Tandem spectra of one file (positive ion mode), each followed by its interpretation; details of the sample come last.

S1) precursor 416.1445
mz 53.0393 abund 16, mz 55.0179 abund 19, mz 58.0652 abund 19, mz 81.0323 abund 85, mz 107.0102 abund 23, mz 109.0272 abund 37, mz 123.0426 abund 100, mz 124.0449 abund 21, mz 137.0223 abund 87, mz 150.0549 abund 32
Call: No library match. No confident formula. Small ions: 58.0652 C3H8N+, 55.0179 C3H3O+, 53.0393 C4H5+. Eluted at 1.1 min.

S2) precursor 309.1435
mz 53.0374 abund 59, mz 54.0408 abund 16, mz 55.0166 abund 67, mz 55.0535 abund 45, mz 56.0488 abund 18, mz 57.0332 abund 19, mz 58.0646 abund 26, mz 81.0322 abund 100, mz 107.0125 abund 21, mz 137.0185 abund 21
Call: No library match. Candidate ion formulas, none certain: C15H21N2O5+ 0.37. Small ions: 58.0646 C3H8N+, 57.0332 C3H5O+, 56.0488 C3H6N+, 55.0535 C4H7+, 55.0166 C3H3O+. Eluted at 1.4 min.

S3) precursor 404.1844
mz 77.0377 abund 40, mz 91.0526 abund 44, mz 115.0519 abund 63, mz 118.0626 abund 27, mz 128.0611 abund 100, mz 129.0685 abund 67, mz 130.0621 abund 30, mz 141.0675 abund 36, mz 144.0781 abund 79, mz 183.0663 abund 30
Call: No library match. No confident formula. Eluted at 1.8 min.

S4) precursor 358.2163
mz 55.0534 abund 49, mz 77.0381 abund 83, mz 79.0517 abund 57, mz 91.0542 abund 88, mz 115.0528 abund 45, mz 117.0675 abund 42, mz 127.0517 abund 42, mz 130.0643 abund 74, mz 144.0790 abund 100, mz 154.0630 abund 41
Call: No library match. No confident formula. Small ions: 91.0542 C7H7+, 55.0534 C4H7+. Possible markers: 91.0542 (benzyl or tropylium). Eluted at 2.9 min.

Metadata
Sample origin: Antarctic bacteria
Mass spectrometer: Agilent QTOF
Preparation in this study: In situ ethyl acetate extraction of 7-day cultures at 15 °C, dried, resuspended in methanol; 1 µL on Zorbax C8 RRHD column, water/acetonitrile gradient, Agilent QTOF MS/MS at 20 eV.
Treatment: lipopolysaccharide (LPS)
Medium: CGA
Title: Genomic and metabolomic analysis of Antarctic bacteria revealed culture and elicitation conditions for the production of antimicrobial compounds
Keywords: Metabolome, Antarctic, Bacteria
